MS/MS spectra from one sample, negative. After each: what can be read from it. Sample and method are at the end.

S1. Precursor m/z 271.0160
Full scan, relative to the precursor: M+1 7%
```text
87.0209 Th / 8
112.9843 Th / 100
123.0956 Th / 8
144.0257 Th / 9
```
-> Reads as inorganic or metal-containing ion. A better scan would help confirm this. RT 22.1 min. CE 21.5.

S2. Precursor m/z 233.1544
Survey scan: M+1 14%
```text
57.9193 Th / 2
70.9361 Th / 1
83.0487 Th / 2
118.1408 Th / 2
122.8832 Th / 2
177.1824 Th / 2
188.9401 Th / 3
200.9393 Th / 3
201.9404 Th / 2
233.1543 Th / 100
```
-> Reads as inorganic or metal-containing ion. A better scan would help confirm this. RT 22.1 min. CE 21.5.

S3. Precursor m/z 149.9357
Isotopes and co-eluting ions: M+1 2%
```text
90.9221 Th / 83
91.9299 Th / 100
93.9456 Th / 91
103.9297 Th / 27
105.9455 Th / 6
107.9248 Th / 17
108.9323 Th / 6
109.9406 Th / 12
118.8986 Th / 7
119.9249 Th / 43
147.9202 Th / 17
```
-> Reads as inorganic or metal-containing ion. RT 22.1 min. CE 21.5.

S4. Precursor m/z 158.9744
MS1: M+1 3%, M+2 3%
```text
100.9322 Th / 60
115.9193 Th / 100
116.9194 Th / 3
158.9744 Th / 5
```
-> Reads as inorganic or metal-containing ion. RT 22.1 min. CE 21.5.

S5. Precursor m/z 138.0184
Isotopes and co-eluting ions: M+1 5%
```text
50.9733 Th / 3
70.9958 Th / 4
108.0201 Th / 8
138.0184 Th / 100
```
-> Reads as inorganic or metal-containing ion. A better scan would help confirm this. RT 22.1 min. CE 21.5.

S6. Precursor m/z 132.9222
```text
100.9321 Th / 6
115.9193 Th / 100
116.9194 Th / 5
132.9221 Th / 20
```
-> Reads as inorganic or metal-containing ion. A better scan would help confirm this. RT 22.1 min. CE 21.5.

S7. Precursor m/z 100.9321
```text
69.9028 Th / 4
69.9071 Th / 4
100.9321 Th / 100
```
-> Reads as inorganic or metal-containing ion. A better scan would help confirm this. RT 22.1 min. CE 21.5.

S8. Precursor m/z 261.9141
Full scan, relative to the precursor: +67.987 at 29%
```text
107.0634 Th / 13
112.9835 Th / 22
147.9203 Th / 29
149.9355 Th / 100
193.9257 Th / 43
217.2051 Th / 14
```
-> Reads as inorganic or metal-containing ion. RT 22.1 min. CE 21.5.

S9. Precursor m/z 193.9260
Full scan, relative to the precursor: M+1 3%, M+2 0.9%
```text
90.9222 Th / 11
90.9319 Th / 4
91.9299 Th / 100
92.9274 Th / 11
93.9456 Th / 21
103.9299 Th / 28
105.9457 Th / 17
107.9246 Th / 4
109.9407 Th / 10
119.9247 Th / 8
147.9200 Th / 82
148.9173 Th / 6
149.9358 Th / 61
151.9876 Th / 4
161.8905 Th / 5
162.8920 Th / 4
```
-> Reads as inorganic or metal-containing ion. RT 22.1 min. CE 21.5.

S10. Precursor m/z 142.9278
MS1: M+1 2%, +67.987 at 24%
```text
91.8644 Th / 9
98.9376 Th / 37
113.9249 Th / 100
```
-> Reads as inorganic or metal-containing ion. A better scan would help confirm this. RT 22.1 min. CE 21.5.

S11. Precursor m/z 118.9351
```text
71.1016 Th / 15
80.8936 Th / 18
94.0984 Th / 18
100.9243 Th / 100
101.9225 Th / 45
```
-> Reads as inorganic or metal-containing ion. The spectrum may be mixed. RT 22.1 min. CE 21.5.

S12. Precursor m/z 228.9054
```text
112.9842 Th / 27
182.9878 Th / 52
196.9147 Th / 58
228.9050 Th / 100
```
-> Reads as inorganic or metal-containing ion. RT 22.1 min. CE 21.5.

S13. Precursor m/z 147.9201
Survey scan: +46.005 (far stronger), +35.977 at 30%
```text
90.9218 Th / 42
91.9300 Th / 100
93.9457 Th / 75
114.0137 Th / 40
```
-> Reads as inorganic or metal-containing ion. RT 22.1 min. CE 21.5.

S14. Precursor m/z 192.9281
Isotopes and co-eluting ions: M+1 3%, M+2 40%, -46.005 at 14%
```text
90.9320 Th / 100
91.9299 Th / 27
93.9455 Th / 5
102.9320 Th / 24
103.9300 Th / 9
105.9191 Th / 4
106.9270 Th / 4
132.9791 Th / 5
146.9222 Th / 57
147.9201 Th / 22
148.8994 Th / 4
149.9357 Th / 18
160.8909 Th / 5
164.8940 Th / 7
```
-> Reads as inorganic or metal-containing ion. RT 22.1 min. CE 21.5.

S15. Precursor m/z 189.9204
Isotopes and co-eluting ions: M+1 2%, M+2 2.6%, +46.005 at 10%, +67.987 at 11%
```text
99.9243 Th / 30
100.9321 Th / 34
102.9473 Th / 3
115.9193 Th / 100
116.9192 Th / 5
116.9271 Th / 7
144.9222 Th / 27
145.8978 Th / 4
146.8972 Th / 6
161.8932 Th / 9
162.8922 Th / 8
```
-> Reads as inorganic or metal-containing ion. RT 22.1 min. CE 21.5.

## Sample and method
Organism or sample type: Solanum lycopersicum
MS platform: Thermo Q Exactive Plus Orbitrap
This injection: material: roots; extract: isopropanol/chloroform/methanol lipid extraction; strain: Moneymaker; treatment: control (no waterlogging); method: C30 reversed phase, negative mode; chromatography: Reversed phase; Thermo Accucore C30 (150 x 2.1mm,2.6um)
Dataset: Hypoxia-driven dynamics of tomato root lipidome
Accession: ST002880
